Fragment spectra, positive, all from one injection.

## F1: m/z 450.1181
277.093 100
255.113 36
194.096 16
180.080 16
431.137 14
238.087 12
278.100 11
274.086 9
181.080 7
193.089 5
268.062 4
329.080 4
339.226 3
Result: Ranked ion formulas (unconfirmed): C16H24N3O10S+ 0.17. Elutes at 191 s.

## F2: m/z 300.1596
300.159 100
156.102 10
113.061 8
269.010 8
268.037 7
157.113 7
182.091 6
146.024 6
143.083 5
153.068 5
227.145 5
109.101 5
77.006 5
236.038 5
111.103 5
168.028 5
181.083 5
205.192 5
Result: Ion C18H22NO3+, likely [M+H]+ of C18H21NO3; structure open. Elutes at 193 s.

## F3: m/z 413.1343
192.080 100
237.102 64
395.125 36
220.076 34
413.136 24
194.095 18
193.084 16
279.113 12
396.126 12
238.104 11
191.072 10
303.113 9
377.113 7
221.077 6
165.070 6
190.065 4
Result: Tentatively carbamazepine N-glucuronide, O=C(O)C1OC(NC(=O)N2c3ccccc3C=Cc3ccccc32)C(O)C(O)C1O (C21H20N2O7, [M+H]+). Class: Benzazepines. Elutes at 198 s.
Possible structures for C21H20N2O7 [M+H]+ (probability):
0.54 carbamazepine N-glucuronide, O=C(O)C1OC(NC(=O)N2c3ccccc3C=Cc3ccccc32)C(O)C(O)C1O
0.03 O=C(O)C1OC(O)C(NC(=O)N2c3ccccc3C=Cc3ccccc32)C(O)C1O (in silico)
0.43 none of these
Peak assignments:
413.136: C21H21N2O7+ (precursor)
377.113: C21H17N2O5+ (loss of 2 H2O)
303.113: C19H15N2O2+
279.113: C17H15N2O2+
237.102: C15H13N2O+
220.076: C15H10NO+
194.095: C14H12N+
192.080: C14H10N+
191.072: C14H9N+•
190.065: C14H8N+
165.070: C13H9+

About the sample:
Sample origin: Homo sapiens
Acquired on: maXis 4G
Study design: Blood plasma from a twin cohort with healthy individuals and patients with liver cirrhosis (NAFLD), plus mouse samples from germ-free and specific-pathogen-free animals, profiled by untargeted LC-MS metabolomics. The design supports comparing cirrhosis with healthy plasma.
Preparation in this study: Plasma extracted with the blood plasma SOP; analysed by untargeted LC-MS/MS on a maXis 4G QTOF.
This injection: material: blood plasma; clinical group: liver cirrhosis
Data set: Nobel twin study blood plasma
